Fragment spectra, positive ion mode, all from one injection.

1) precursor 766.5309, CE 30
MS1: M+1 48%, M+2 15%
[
1) 57.071 ... 13 "C4H9+"
2) 57.082 ... 6
3) 71.086 ... 22 "C5H11+"
4) 85.102 ... 19 "C6H13+"
5) 87.045 ... 20 "C4H7O2+"
6) 89.060 ... 100 "C4H9O2+"
7) 92.074 ... 7
8) 92.079 ... 13
9) 121.065 ... 7 "C8H9O+"
10) 131.070 ... 8 "C6H11O3+"
11) 133.086 ... 49 "C6H13O3+"
12) 147.080 ... 9
13) 149.095 ... 6
14) 177.111 ... 10
15) 184.072 ... 8
16) 247.205 ... 20
17) 291.232 ... 27 "C19H31O2+"
18) 439.269 ... 7
]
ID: [M+NH4]+ of C39H72O13; a weak lead is CCCCCCCCCc1ccc(OCCOCCOCCOCCOCCOCCOCCOCCOCCOCCOCCOCCO)cc1 or something close to it. Class: Phenol ethers. Confidence 0.53. Observed at 314 s.
Candidates for C39H72O13 [M+NH4]+, with the chance of each: CCCCCCCCCc1ccc(OCCOCCOCCOCCOCCOCCOCCOCCOCCOCCOCCOCCO)cc1: 0.34 | CCCCCCC(C)(C)c1ccc(OCCOCCOCCOCCOCCOCCOCCOCCOCCOCCOCCOCCO)cc1: 0.10 | CCC(C)CCC(CC)c1ccc(OCCOCCOCCOCCOCCOCCOCCOCCOCCOCCOCCOCCO)cc1: 0.06 | CCCCC(CCCC)c1ccc(OCCOCCOCCOCCOCCOCCOCCOCCOCCOCCOCCOCCO)cc1: 0.03 | not listed: 0.47

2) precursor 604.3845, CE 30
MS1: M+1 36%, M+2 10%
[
1) 63.011 ... 4
2) 87.045 ... 53 "C4H7O2+"
3) 92.077 ... 13
4) 121.065 ... 13 "C8H9O+"
5) 163.075 ... 19 "C10H11O2+"
6) 177.127 ... 100 "C12H17O+"
7) 178.130 ... 14
8) 182.126 ... 5
9) 207.101 ... 71
10) 208.106 ... 5
11) 219.138 ... 8
12) 263.164 ... 61
13) 264.167 ... 16
]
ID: Ion formula probably C34H54NO8+. The call may need more than this one scan. Confidence 0.70. Observed at 314 s.

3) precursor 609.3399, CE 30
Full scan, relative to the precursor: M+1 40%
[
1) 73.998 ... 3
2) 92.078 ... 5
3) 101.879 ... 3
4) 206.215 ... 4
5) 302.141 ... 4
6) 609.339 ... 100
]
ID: Ion formula C34H50NaO8+; adduct and structure open. Another ion of the same compound would help confirm this. Observed at 314 s.

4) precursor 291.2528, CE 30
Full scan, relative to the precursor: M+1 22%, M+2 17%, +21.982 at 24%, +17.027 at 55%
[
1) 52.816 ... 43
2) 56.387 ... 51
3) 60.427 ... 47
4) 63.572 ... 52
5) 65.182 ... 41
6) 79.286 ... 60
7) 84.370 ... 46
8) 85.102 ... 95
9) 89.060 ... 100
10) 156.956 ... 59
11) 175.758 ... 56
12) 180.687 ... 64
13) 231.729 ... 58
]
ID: Ion formula C16H35O4+; adduct and structure open. Much of the strong signal is not assigned to this ion. Observed at 316 s.

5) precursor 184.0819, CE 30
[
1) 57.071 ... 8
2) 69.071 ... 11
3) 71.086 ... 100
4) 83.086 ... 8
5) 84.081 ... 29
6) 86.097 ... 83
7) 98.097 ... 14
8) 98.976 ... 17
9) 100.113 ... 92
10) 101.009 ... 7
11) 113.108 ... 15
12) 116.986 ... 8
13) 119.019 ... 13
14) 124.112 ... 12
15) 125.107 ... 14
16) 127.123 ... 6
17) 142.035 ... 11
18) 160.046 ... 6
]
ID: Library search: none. No formula scored well. Low-mass fragments fit 113.108 C6H13N2+. The spectrum may be mixed. Observed at 316 s.

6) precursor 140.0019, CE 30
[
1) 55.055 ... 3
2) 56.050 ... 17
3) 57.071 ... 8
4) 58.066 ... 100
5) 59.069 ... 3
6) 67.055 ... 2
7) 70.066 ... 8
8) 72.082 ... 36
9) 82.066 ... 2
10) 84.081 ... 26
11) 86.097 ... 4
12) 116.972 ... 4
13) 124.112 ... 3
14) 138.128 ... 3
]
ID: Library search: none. No formula scored well. The spectrum may be mixed. Observed at 316 s.

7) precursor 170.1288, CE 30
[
1) 55.055 ... 15 "C4H7+"
2) 57.071 ... 13 "C4H9+"
3) 70.066 ... 26 "C4H8N+"
4) 71.086 ... 100 "C5H11+"
5) 72.045 ... 22 "C3H6NO+"
6) 72.082 ... 93 "C4H10N+"
7) 83.086 ... 39 "C6H11+"
8) 84.081 ... 29 "C5H10N+"
9) 86.097 ... 99 "C5H12N+"
10) 89.072 ... 31 "C3H9N2O+"
11) 98.097 ... 12 "C6H12N+"
12) 99.092 ... 12 "C5H11N2+"
13) 100.113 ... 99 "C6H14N+"
14) 110.097 ... 23 "C7H12N+"
15) 111.092 ... 95 "C6H11N2+"
16) 112.112 ... 18 "C7H14N+"
17) 123.117 ... 86
18) 141.127 ... 100
]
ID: Ion formula probably C8H16N3O+. Confidence 0.59. The spectrum may be mixed. Observed at 316 s.

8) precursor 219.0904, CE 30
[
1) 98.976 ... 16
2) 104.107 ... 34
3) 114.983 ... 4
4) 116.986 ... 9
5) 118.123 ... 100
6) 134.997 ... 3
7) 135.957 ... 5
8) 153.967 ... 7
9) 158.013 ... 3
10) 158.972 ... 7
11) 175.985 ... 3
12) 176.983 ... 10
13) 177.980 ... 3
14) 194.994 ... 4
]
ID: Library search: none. No formula scored well. Low-mass fragments fit 118.123 C6H16NO+, 104.107 C5H14NO+. Often a marker: 104.107 (choline); isomers are possible. The spectrum may be mixed. Observed at 316 s.

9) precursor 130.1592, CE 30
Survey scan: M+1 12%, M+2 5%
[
1) 56.050 ... 4
2) 58.066 ... 26 "C3H8N+"
3) 70.066 ... 6
4) 72.081 ... 65 "C4H10N+"
5) 73.089 ... 3
6) 86.097 ... 95 "C5H12N+"
7) 88.113 ... 12 "C5H14N+"
8) 90.092 ... 100
9) 100.112 ... 12 "C6H14N+"
10) 114.128 ... 8 "C7H16N+"
11) 115.136 ... 10
12) 127.123 ... 18
13) 128.127 ... 4
14) 130.159 ... 7 "C8H20N+ precursor"
]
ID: Ion formula C8H20N+; adduct and structure open. Class: Organonitrogen compounds. Confidence 0.95. Observed at 316 s.
Candidates for C8H20N [M]+, with the chance of each: diethyl-methyl-propylazanium, CCC[N+](C)(CC)CC: 0.06 | Tetraethylammonium, CC[N+](CC)(CC)CC: 0.04 | not listed: 0.90

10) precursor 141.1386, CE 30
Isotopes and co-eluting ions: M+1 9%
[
1) 55.055 ... 1
2) 56.050 ... 8 "C3H6N+"
3) 57.071 ... 3 "C4H9+"
4) 58.066 ... 50 "C3H8N+"
5) 59.069 ... 1
6) 60.082 ... 3 "C3H10N+"
7) 67.055 ... 1
8) 70.066 ... 5 "C4H8N+"
9) 72.082 ... 19 "C4H10N+"
10) 83.050 ... 1
11) 84.081 ... 13 "C5H10N+"
12) 86.097 ... 3 "C5H12N+"
13) 102.092 ... 2
14) 102.128 ... 22 "C6H16N+"
15) 116.972 ... 1
16) 124.112 ... 1
17) 139.123 ... 6
18) 141.139 ... 100 "C8H17N2+ precursor"
]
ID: Likely formula C8H16N2 ([M+H]+, ion C8H17N2+). Confidence 0.72. Observed at 319 s.

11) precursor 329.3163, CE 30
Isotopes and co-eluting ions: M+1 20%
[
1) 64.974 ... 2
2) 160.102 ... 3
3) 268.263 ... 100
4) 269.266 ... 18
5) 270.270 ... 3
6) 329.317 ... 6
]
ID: Ion formula C19H41N2O2+; adduct and structure open. A better scan would help confirm this. Observed at 319 s.

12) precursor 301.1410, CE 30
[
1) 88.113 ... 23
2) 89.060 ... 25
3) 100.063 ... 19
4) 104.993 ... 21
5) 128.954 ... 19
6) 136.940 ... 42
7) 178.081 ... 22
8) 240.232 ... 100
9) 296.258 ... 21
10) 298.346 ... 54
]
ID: Ion formula C16H22NaO4+; adduct and structure open. Another ion of the same compound would help confirm this. Much of the strong signal is not assigned to this ion. The spectrum may be mixed. Observed at 320 s.

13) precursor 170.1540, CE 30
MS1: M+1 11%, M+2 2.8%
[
1) 55.055 ... 9 "C4H7+"
2) 70.066 ... 15 "C4H8N+"
3) 71.086 ... 69 "C5H11+"
4) 72.045 ... 14 "C3H6NO+"
5) 72.082 ... 59 "C4H10N+"
6) 83.086 ... 23 "C6H11+"
7) 84.081 ... 16 "C5H10N+"
8) 86.097 ... 67 "C5H12N+"
9) 89.072 ... 18
10) 98.097 ... 10 "C6H12N+"
11) 99.092 ... 11
12) 100.113 ... 61 "C6H14N+"
13) 110.097 ... 21 "C7H12N+"
14) 111.092 ... 59
15) 112.112 ... 11 "C7H14N+"
16) 123.117 ... 54 "C9H15+"
17) 141.127 ... 56 "C9H17O+"
18) 170.154 ... 100 "C10H20NO+ precursor"
]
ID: Likely formula C10H19NO ([M+H]+, ion C10H20NO+). Confidence 0.84. Observed at 320 s.

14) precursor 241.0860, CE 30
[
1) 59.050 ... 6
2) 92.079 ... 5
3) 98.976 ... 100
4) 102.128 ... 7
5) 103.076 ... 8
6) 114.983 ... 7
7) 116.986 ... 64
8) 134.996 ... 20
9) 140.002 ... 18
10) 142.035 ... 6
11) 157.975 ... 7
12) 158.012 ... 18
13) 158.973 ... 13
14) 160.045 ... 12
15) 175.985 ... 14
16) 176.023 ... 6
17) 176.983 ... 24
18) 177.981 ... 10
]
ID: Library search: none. No formula scored well. Low-mass fragments fit 103.076 C5H11O2+, 102.128 C6H16N+, 59.050 C3H7O+. The spectrum may be mixed. Observed at 323 s.

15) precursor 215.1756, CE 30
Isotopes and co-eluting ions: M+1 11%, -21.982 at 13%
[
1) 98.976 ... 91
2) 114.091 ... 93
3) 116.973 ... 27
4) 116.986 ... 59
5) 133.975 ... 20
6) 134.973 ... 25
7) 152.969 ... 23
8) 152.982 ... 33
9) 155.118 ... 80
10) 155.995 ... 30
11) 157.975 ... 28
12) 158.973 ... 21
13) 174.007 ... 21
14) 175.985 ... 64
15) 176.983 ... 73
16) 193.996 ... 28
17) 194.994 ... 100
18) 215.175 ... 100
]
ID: Ion formula probably C11H23N2O2+. The call may need more than this one scan. Much of the strong signal is not assigned to this ion. Observed at 325 s.

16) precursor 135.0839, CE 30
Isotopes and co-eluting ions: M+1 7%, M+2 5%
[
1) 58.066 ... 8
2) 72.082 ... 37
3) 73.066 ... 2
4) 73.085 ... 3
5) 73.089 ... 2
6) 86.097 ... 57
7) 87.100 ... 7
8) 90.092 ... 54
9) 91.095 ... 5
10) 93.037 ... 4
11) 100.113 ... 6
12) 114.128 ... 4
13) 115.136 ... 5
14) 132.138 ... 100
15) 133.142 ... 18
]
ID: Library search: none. No formula scored well. Low-mass fragments fit 72.082 C4H10N+. Observed at 325 s.

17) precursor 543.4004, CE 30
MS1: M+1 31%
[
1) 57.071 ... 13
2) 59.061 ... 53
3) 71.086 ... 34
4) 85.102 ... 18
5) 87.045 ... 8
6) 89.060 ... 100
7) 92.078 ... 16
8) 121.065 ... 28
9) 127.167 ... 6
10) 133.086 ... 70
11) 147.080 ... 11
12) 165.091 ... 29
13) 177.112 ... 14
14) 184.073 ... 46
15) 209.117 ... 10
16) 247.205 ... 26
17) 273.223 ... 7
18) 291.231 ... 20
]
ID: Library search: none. No formula scored well. Low-mass fragments fit 121.065 C8H9O+, 89.060 C4H9O2+, 87.045 C4H7O2+, 85.102 C6H13+, 71.086 C5H11+. Often a marker: 89.060 (polyethylene glycol unit); isomers are possible. Observed at 327 s.

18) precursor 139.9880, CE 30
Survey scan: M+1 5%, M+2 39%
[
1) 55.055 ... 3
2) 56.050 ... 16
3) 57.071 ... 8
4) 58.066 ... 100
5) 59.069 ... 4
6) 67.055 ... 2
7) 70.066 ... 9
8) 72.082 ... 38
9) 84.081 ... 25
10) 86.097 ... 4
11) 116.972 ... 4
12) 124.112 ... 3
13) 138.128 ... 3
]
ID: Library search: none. No formula scored well. Observed at 327 s.

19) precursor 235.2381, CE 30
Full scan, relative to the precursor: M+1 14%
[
1) 76.076 ... 2
2) 118.123 ... 100 "C6H16NO+"
3) 119.126 ... 8
4) 132.138 ... 13 "C7H18NO+"
]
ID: Ion formula probably C12H31N2O2+. The call may need more than this one scan. Confidence 0.67. Observed at 328 s.

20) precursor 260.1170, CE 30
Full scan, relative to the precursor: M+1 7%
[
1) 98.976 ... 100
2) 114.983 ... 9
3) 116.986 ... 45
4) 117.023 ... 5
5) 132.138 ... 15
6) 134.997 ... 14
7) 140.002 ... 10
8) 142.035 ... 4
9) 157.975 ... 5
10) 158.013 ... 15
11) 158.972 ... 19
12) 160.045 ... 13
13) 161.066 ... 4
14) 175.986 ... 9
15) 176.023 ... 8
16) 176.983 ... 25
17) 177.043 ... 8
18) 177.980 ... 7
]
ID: Likely calcium adduct ion: CaC10H22NO4+. A better scan would help confirm this. Confidence 0.91. Observed at 330 s.

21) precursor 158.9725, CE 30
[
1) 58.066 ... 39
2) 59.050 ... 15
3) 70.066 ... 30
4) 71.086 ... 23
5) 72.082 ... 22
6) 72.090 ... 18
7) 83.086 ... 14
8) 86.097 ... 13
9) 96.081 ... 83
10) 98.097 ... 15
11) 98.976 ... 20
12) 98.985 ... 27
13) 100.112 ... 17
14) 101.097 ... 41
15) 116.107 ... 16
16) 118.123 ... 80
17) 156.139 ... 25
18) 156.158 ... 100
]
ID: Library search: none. No formula scored well. The spectrum may be mixed. Observed at 332 s.

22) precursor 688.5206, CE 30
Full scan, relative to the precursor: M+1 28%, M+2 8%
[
1) 50.903 ... 18
2) 89.060 ... 100 "C4H9O2+"
3) 120.112 ... 28
4) 133.086 ... 45 "C6H13O3+"
5) 204.768 ... 32
]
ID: [M+NH4]+ of C34H70O12; a weak lead is CCCCCCCCCCCCOCCOCCOCCOCCOCCOCCOCCOCCOCCOCCOCCO or something close to it. Confidence 0.51. Observed at 334 s.
Candidates for C34H70O12 [M+NH4]+, with the chance of each: CCCCCCCCCCCCOCCOCCOCCOCCOCCOCCOCCOCCOCCOCCOCCO: 0.37 | CCCCCCCOCCOCCOCCOCCOCCOCCOCCOCCOCCOCCOCCOCCCCC: 0.04 | CCCCCCCCCOCCOCCOCCOCCOCCOCCOCCOCCOCCOCCOCCOCCC: 0.04 | CCCCCCOCCOCCOCCOCCOCCOCCOCCOCCOCCOCCOCCOCCCCCC: 0.04 | not listed: 0.51

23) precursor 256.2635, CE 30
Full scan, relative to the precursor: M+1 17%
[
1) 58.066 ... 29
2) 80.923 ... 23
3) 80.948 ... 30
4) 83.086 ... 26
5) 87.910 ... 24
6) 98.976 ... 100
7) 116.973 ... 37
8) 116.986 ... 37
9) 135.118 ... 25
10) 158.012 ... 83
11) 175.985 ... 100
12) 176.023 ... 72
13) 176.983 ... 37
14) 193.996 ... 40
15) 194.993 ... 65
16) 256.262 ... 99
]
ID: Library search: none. No formula scored well. Low-mass fragments fit 83.086 C6H11+, 58.066 C3H8N+. Observed at 334 s.

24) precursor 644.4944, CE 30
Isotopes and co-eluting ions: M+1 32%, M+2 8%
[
1) 70.097 ... 9
2) 76.874 ... 11
3) 89.060 ... 100 "C4H9O2+"
4) 92.078 ... 20
5) 133.086 ... 43 "C6H13O3+"
6) 137.916 ... 11
7) 475.968 ... 12
]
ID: [M+NH4]+ of C32H66O11; a weak lead is CCCCCCCCCCCCOCCOCCOCCOCCOCCOCCOCCOCCOCCOCCO or something close to it. Class: Organooxygen compounds. Confidence 0.65. Observed at 336 s.
Candidates for C32H66O11 [M+NH4]+, with the chance of each: CCCCCCCCCCCCOCCOCCOCCOCCOCCOCCOCCOCCOCCOCCO: 0.65 | not listed: 0.35

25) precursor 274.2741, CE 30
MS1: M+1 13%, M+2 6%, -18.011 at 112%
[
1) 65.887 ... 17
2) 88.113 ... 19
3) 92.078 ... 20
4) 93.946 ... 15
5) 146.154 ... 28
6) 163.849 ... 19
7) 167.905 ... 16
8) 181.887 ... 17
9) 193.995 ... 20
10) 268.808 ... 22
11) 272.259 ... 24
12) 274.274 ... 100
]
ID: Ion formula C16H36NO2+; adduct and structure open. Observed at 336 s.

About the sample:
Organism or sample type: Homo sapiens
MS platform: Thermo Q Exactive Orbitrap
Strain: mobilized peripheral blood CD34+ cells
Material: cultured cells
Run details: chromatography: Reversed phase; ACQUITY UPLC HSS T3 (150 x 2.1mm,1.8um); group: mPB-CD34+
Study: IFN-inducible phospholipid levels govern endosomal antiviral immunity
